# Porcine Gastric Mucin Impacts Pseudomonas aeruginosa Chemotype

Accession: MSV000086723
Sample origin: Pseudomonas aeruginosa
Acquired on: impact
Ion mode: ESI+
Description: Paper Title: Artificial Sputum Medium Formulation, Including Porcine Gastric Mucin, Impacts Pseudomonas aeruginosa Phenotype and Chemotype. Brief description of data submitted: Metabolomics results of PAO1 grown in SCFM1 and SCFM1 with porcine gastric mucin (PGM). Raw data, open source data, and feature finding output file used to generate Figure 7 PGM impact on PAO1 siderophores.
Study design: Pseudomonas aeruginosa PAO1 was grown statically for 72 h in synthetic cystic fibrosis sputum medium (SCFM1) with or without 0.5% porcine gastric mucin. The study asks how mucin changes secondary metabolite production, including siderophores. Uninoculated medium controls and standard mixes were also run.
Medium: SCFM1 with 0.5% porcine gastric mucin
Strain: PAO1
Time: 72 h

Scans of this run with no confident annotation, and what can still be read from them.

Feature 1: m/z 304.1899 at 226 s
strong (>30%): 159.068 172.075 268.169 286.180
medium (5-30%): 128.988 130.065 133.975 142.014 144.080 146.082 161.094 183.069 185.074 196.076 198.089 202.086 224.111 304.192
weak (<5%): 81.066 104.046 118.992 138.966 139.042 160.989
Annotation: Precursor loses H2O to 286.180, 2 H2O to 268.169. Small ions: 144.080 C10H10N+, 130.065 C9H8N+. No confident formula. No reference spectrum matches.

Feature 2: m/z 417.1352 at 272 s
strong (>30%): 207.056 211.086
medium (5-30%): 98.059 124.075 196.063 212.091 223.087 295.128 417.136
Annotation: Candidate ion formulas, none certain: C14H29N2O8S2+ (score 0.12, explains 95%). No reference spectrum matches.

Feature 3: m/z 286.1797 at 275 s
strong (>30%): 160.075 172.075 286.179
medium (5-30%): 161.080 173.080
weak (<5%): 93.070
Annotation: Candidate ion formulas, none certain: C18H24NO2+ (score 0.86, explains 48%). The first would be C18H23NO2 as [M+H]+. If C18H24NO2+: peaks explained: 172.075 C11H10NO+, 160.075 C10H10NO+, 93.070 C7H9+. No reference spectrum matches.

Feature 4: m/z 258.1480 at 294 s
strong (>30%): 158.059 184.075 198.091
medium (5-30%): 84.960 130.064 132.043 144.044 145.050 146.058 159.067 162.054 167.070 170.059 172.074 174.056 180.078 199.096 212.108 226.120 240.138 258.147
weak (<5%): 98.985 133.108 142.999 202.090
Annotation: Candidate ion formulas, none certain: C16H20NO2+ (score 0.94, explains 56%). The first would be C16H19NO2 as [M+H]+. If C16H20NO2+: fragments: 240.138 C16H18NO+, 198.091 C13H12NO+, 184.075 C12H10NO+, 170.059 C11H8NO+, 162.054 C9H8NO2+, 158.059 C10H8NO+, 144.044 C9H6NO+, 130.064 C9H8N+. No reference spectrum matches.

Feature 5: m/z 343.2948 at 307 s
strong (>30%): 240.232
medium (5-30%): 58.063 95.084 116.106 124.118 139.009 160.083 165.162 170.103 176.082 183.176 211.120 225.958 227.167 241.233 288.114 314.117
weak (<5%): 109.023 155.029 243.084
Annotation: The ion is C19H39N2O3+. Class: Carboxylic acids and derivatives. A better scan would help confirm this. Confidence 0.98.
Assigned peaks: m/z 240.232 C15H30NO+
Possible structures (probability): Lauramidopropyl betaine, CCCCCCCCCCCC(=O)NCCC[N+](C)(C)CC(=O)[O-] as [M+H]+, p=0.30 | acetyloxy-[3-(dodecanoylamino)propyl]-dimethylazanium, CCCCCCCCCCCC(=O)NCCC[N+](C)(C)OC(C)=O as [M]+, p=0.04 | something else, p=0.66

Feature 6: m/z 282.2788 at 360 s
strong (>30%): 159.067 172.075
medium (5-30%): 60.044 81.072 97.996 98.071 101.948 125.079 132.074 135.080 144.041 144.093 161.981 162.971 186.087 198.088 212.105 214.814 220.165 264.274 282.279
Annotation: The ion is C18H36NO+. This ion alone may not settle the call. Some main peaks are unassigned, so the spectrum may be mixed.

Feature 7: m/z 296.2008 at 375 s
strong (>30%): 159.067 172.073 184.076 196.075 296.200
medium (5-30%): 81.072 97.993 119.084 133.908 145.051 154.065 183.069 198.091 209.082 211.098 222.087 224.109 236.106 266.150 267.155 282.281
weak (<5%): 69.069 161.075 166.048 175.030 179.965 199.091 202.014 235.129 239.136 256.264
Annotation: Candidate ion formulas, none certain: C20H26NO+ (score 0.79, explains 46%). The first would be C20H25NO as [M+H]+. If C20H26NO+: main product ions: 198.091 C13H12NO+, 196.075 C13H10NO+, 184.076 C12H10NO+, 154.065 C11H8N+, 119.084 C9H11+, 69.069 C5H9+. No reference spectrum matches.

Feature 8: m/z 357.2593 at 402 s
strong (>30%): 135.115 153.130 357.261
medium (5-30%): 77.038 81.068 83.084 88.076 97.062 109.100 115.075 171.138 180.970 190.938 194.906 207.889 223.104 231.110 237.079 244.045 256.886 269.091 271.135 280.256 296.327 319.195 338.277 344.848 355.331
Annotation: Small ions: 88.076 C4H10NO+, 77.038 C6H5+. No confident formula. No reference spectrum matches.

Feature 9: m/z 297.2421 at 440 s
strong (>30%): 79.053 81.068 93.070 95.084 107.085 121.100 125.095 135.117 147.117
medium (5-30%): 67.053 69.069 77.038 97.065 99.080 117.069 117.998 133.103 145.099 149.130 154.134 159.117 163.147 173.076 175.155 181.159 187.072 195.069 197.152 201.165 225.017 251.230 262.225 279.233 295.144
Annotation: The ion is C18H33O3+. A better scan would help confirm this.

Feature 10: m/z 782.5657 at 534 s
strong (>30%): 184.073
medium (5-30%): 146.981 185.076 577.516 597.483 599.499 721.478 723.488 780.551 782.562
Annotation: Ion formula probably C44H81NO8P+. Class: Glycerophospholipids. Confidence 0.70.
Assigned peaks: m/z 184.073 C5H15NO4P+ | m/z 577.516 C37H69O4+ | m/z 599.499 C39H67O4+ | m/z 782.562 C44H81NO8P+ (precursor)

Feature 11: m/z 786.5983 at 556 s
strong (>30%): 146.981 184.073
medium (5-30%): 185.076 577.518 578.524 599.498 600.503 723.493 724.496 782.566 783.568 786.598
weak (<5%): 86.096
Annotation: The ion is C44H85NO8P+.

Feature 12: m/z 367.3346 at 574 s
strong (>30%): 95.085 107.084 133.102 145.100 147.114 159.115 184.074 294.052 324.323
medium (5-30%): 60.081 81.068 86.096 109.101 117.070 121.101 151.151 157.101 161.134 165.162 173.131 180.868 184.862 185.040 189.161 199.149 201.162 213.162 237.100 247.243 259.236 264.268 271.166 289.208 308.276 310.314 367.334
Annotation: Small ions: 173.131 C13H17+, 157.101 C12H13+, 145.100 C11H13+, 121.101 C9H13+, 117.070 C9H9+, 109.101 C8H13+, 95.085 C7H11+, 86.096 C5H12N+, 60.081 C3H10N+. No confident formula. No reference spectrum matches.

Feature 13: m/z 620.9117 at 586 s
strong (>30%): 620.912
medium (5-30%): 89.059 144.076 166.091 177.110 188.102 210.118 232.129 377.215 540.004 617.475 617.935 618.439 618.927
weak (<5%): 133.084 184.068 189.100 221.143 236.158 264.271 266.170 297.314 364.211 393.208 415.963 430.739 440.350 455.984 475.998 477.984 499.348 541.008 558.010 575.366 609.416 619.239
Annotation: Small ions: 144.076 C5H10N3O2+, 89.059 C4H9O2+. No confident formula. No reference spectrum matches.

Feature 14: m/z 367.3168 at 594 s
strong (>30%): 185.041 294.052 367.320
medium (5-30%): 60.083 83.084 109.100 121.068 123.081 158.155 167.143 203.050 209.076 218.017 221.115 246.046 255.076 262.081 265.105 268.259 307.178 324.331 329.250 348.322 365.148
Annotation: Small ions: 167.143 C11H19O+, 123.081 C8H11O+, 109.100 C8H13+. No confident formula. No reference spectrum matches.

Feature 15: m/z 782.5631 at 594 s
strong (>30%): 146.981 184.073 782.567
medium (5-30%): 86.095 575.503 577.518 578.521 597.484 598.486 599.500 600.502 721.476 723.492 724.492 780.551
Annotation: Ion formula probably C44H81NO8P+. Class: Glycerophospholipids. Confidence 0.70.
Assigned peaks: m/z 184.073 C5H15NO4P+ | m/z 575.503 C37H67O4+ | m/z 577.518 C37H69O4+ | m/z 599.500 C39H67O4+ | m/z 723.492 C41H72O8P+ (loss of C3H9N) | m/z 782.567 C44H81NO8P+ (precursor)

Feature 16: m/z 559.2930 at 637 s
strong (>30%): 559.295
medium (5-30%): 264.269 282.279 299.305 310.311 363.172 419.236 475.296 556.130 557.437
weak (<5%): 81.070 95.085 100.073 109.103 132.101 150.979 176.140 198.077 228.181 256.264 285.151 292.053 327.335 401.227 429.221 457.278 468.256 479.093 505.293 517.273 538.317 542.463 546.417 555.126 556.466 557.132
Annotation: Small ions: 95.085 C7H11+, 81.070 C6H9+. No confident formula. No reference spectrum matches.

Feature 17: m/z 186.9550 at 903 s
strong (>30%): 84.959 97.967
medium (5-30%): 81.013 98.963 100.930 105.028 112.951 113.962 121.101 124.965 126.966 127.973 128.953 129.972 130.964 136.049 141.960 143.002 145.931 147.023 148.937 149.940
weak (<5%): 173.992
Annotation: Reads as inorganic or metal-containing ion. Confidence 0.65.
